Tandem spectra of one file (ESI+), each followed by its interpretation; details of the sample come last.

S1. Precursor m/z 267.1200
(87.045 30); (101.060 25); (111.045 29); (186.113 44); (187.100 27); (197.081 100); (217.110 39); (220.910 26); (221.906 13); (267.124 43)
Ion formula C12H20NaO5+; adduct and structure open. Another ion of the same compound would help confirm this. Retention time: 144 s.

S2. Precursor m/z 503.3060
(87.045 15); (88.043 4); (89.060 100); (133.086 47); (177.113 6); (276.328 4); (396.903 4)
[M+H]+ of C22H46O12, probably undecaethylene glycol, OCCOCCOCCOCCOCCOCCOCCOCCOCCOCCOCCO. Estimated probability 0.86. Retention time: 141 s.
Candidates for C22H46O12 [M+H]+, with the chance of each: undecaethylene glycol, OCCOCCOCCOCCOCCOCCOCCOCCOCCOCCOCCO (0.86); not listed (0.14)
Peak formulas, by exact mass: 87.045: C4H7O2+; 89.060: C4H9O2+ from *CCOCCO; 133.086: C6H13O3+ from *CCOCCOCCO; 177.113: C8H17O4+ from *CCOCCOCCOCCO

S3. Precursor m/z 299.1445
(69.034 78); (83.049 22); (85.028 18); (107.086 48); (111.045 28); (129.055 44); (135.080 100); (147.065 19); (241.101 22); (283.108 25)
Small ions: 107.086 C8H11+, 85.028 C4H5O2+, 69.034 C4H5O+. Formula: undetermined. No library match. Retention time: 152 s.

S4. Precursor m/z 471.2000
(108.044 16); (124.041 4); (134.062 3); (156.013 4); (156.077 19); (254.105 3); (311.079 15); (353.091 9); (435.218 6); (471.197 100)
Formula: undetermined. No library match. Retention time: 140 s.

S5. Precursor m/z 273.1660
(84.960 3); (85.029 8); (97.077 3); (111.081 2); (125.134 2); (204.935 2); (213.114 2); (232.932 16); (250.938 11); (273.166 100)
Likely inorganic or metal-containing ion. A better scan would help confirm this. Estimated probability 0.77. Retention time: 142 s.

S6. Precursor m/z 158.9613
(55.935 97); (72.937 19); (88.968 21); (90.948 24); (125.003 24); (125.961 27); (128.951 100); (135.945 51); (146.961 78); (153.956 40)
Likely inorganic or metal-containing ion. Estimated probability 0.80. Retention time: 153 s.

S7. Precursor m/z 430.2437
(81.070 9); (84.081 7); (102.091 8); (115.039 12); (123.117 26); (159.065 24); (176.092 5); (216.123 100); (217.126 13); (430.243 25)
[M+H]+ of C21H35NO8, probably COC(=O)CCC(=O)OCCN1C(C)(C)CC(OC(=O)CCC(=O)OC)CC1(C)C. Estimated probability 0.78. Retention time: 147 s.
Candidates for C21H35NO8 [M+H]+, with the chance of each: COC(=O)CCC(=O)OCCN1C(C)(C)CC(OC(=O)CCC(=O)OC)CC1(C)C (0.78); not listed (0.22)
Peak formulas, by exact mass: 81.070: C6H9+; 84.081: C5H10N+ tetrahydropyridinium (piperidine type); 102.091: C5H12NO+; 115.039: C5H7O3+ from *C(=O)CCC(=O)OC; 123.117: C9H15+; 159.065: C7H11O4+ from *CCOC(=O)CCC(=O)OC; 176.092: C7H14NO4+; 216.123: C10H18NO4+; 430.243: precursor

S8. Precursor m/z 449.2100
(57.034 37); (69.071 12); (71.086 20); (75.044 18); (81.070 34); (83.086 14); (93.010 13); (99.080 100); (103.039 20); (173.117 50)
Small ions: 103.039 C4H7O3+, 83.086 C6H11+, 81.070 C6H9+, 75.044 C3H7O2+, 71.086 C5H11+, 69.071 C5H9+, 57.034 C3H5O+. Tentative formulas, best first: C23H33N2O5S+, score 0.24. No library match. Retention time: 140 s.

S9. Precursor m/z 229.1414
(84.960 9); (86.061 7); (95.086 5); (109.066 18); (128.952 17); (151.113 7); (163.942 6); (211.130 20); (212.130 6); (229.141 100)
Formula: undetermined. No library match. Retention time: 144 s.

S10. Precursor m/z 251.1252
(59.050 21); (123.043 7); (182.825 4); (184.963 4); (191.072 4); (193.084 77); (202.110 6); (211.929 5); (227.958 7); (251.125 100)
Best ion formula, uncertain: C12H20NaO4+. Estimated probability 0.86. Retention time: 138 s.
Peak formulas, by exact mass: 59.050: C3H7O+; 123.043: C7H7O2+; 193.084: C9H14NaO3+; 251.125: precursor

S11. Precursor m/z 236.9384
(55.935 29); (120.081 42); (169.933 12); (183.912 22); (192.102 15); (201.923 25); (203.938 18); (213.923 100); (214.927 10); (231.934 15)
Likely inorganic or metal-containing ion. Estimated probability 0.80. Retention time: 140 s.

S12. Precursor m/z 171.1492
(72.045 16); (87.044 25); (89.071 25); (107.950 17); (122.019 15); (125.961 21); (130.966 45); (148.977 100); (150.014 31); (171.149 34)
Best ion formula, uncertain: C9H19N2O+. A better scan would help confirm this. Some main peaks are unassigned, so the spectrum may be mixed. Retention time: 148 s.

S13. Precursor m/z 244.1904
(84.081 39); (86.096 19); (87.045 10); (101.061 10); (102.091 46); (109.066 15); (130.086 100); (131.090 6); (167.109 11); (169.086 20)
Ion C13H26NO3+, likely [M+H]+ of C13H25NO3; structure open. Estimated probability 0.77. Retention time: 146 s.
Peak formulas, by exact mass: 84.081: C5H10N+; 86.096: C5H12N+; 87.045: C4H7O2+; 101.061: C5H9O2+; 102.091: C5H12NO+; 130.086: C6H12NO2+

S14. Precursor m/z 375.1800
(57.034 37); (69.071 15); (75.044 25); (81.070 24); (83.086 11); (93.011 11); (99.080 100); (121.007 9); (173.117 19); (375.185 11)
Tentative formulas, best first: C21H27O6+, score 0.75. If C21H27O6+: peaks explained: 173.117 C9H17O3+, 99.080 C6H11O+, 83.086 C6H11+, 81.070 C6H9+, 75.044 C3H7O2+, 69.071 C5H9+, 57.034 C3H5O+. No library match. Retention time: 137 s.

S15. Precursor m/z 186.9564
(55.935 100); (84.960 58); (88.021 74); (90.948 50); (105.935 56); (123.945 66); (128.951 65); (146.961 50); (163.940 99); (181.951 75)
Likely inorganic or metal-containing ion. Estimated probability 0.80. Retention time: 153 s.

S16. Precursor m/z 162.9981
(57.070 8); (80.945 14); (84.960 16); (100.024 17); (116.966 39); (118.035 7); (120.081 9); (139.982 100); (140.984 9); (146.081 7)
Likely inorganic or metal-containing ion. A better scan would help confirm this. Estimated probability 0.78. Retention time: 153 s.

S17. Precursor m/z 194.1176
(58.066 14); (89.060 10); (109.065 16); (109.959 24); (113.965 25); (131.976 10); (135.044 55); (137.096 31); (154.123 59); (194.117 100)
Ion C11H16NO2+, likely [M+H]+ of C11H15NO2; structure open. A better scan would help confirm this. Estimated probability 0.87. Retention time: 138 s.
Peak formulas, by exact mass: 58.066: C3H8N+; 109.065: C7H9O+; 135.044: C8H7O2+; 137.096: C9H13O+; 194.117: precursor

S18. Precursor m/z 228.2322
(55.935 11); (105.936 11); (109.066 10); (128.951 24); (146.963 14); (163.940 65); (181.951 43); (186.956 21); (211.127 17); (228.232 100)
Best ion formula, uncertain: C14H30NO+. A better scan would help confirm this. Some main peaks are unassigned, so the spectrum may be mixed. Retention time: 135 s.

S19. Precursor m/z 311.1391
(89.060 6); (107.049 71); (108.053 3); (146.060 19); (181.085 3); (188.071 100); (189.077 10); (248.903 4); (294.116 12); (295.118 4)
Ion C18H19N2O3+, likely [M+H]+ of C18H18N2O3; structure open. Estimated probability 0.98. Retention time: 151 s.
Candidates for C18H18N2O3 [M+H]+, with the chance of each: O=C(O)C(Cc1c[nH]c2ccccc12)NCc1ccc(O)cc1 (0.14); not listed (0.86)
Peak formulas, by exact mass: 107.049: C7H7O+; 146.060: C9H8NO+; 188.071: C11H10NO2+

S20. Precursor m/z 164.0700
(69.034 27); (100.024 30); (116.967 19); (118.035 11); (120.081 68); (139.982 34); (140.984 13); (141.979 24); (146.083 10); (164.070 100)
Best ion formula, uncertain: C9H10NO2+. Retention time: 152 s.

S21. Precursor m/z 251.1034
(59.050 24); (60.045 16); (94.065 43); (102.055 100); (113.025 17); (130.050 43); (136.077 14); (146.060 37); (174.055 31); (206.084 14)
Tentatively methyl 4-(2-aminophenyl)-2-formamido-4-oxobutanoate, COC(=O)C(CC(=O)c1ccccc1N)NC=O or a related isomer (C12H14N2O4, [M+H]+). Estimated probability 0.51. Retention time: 150 s.
Candidates for C12H14N2O4 [M+H]+, with the chance of each: methyl 4-(2-aminophenyl)-2-formamido-4-oxobutanoate, COC(=O)C(CC(=O)c1ccccc1N)NC=O (0.34); not listed (0.66)
Peak formulas, by exact mass: 59.050: C3H7O+; 60.045: C2H6NO+; 94.065: C6H8N+; 102.055: C4H8NO2+; 130.050: C5H8NO3+; 146.060: C9H8NO+; 174.055: C10H8NO2+

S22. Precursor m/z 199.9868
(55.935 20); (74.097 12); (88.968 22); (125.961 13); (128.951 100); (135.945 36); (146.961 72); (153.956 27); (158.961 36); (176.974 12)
Likely inorganic or metal-containing ion. Estimated probability 0.80. Retention time: 142 s.

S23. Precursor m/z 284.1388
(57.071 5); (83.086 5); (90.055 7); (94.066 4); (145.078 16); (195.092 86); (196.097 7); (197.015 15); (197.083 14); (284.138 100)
Best ion formula, uncertain: C16H18N3O2+. The call may need more than this one scan. Estimated probability 0.65. Retention time: 143 s.
Candidates for C16H17N3O2 [M+H]+, with the chance of each: cyclo(L-Trp-L-Pro), O=C1NC(Cc2c[nH]c3ccccc23)C(=O)N2CCCC12 (0.47); not listed (0.53)
Peak formulas, by exact mass: 57.071: C4H9+; 83.086: C6H11+; 90.055: C3H8NO2+; 94.066: C6H8N+; 195.092: C13H11N2+; 197.083: C13H11NO+•; 284.138: precursor

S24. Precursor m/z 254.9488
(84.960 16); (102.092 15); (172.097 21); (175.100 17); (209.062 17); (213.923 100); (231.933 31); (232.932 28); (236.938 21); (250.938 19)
Likely inorganic or metal-containing ion. Estimated probability 0.80. Retention time: 139 s.

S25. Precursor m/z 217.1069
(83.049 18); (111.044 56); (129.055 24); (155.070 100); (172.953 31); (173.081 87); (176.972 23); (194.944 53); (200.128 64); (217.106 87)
Best ion formula, uncertain: C10H17O5+. Estimated probability 0.66. Retention time: 145 s.
Candidates, with the chance of each: Lactone G (AA-DEG), O=C1CCCCC(=O)OCCOCCO1 as [M+H]+ (0.07); bis(2-hydroxyethyl) hexanedioate, O=C(CCCCC(=O)OCCO)OCCO as [M+H-H2O]+ (0.04); not listed (0.89)
Peak formulas, by exact mass: 83.049: C5H7O+; 111.044: C6H7O2+; 129.055: C6H9O3+; 155.070: C8H11O3+; 173.081: C8H13O4+; 217.106: precursor

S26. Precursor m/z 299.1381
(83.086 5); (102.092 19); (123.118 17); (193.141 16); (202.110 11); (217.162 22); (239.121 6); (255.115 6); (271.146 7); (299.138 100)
Best ion formula, uncertain: C17H19N2O3+. A better scan would help confirm this. Retention time: 148 s.

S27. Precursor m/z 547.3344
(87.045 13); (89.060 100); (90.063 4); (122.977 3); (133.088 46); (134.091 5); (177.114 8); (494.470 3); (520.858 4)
Best ion formula, uncertain: C24H51O13+. Another ion of the same compound would help confirm this. Estimated probability 0.72. Retention time: 146 s.
Peak formulas, by exact mass: 87.045: C4H7O2+; 89.060: C4H9O2+

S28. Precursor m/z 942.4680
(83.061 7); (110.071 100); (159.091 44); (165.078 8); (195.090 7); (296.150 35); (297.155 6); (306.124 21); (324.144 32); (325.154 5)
Tentatively CC(C)CC(NC(=O)C(CC(C)C)NC(=O)C(CO)NC(=O)C(C)NC(=O)C(CO)NC(=O)C(CCC(=O)O)NC(=O)C(Cc1c[nH]c2ccccc12)NC(=O)C(N)Cc1cnc[nH]1)C(=O)O or a related isomer (C43H63N11O13, [M+H]+). Estimated probability 0.66. Retention time: 149 s.
Candidates for C43H63N11O13 [M+H]+, with the chance of each: CC(C)CC(NC(=O)C(CC(C)C)NC(=O)C(CO)NC(=O)C(C)NC(=O)C(CO)NC(=O)C(CCC(=O)O)NC(=O)C(Cc1c[nH]c2ccccc12)NC(=O)C(N)Cc1cnc[nH]1)C(=O)O (0.66); not listed (0.34)
Peak formulas, by exact mass: 83.061: C4H7N2+; 110.071: C5H8N3+; 159.091: C10H11N2+; 325.154: C19H21N2O3+

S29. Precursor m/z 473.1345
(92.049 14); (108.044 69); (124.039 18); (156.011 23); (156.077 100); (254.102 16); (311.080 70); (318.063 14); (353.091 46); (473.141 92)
Mass differences fit C6H10O5 to 311.080. Small ions: 92.049 C6H6N+. Formula: undetermined. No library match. Retention time: 139 s.

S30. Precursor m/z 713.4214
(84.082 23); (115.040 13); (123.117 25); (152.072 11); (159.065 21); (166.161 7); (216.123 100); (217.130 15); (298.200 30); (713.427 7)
Best ion formula, uncertain: C36H61N2O12+. Estimated probability 0.67. Retention time: 149 s.
Peak formulas, by exact mass: 84.082: C5H10N+; 123.117: C9H15+; 159.065: C7H11O4+; 216.123: C10H18NO4+; 298.200: C16H28NO4+; 713.427: precursor

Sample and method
Organism or sample type: Homo sapiens
Acquired on: Q Exactive
Preparation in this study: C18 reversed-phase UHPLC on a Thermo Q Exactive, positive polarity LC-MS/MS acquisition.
Sample: method: C18 RP-UHPLC, positive mode, Q Exactive; material: blood plasma
Dataset: ONR HumanStudy
